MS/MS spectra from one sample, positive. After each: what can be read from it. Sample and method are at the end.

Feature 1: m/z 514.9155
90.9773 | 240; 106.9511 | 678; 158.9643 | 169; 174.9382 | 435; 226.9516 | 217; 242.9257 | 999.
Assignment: Reads as inorganic or metal-containing ion. Eluted at 34 s.

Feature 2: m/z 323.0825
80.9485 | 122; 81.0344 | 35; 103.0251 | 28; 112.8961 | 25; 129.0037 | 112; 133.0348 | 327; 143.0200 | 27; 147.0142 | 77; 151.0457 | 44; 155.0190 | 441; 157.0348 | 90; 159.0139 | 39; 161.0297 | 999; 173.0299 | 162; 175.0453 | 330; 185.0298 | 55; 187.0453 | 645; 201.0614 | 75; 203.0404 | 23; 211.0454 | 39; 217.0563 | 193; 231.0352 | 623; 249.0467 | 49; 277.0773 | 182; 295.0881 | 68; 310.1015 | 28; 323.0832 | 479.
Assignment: Precursor loses CH2O2 to 277.0773, C6H10O5 to 161.0297. No formula scored well. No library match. Eluted at 45 s.

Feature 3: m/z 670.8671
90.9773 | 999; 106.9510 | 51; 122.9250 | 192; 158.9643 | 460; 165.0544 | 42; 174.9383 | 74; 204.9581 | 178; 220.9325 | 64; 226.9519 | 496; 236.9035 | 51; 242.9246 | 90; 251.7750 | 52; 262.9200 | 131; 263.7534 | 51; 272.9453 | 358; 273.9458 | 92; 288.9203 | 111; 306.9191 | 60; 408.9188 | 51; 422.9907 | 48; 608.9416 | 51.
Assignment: Reads as inorganic or metal-containing ion. Eluted at 34 s.

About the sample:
Organism: Stachytarpheta cayennensis
Acquired on: Q Exactive
Latitude and longitude as deposited: 21.64 N, 158.07 W
Method: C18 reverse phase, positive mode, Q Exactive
Extract: methanol-water (4:1)
Material: plant
Title: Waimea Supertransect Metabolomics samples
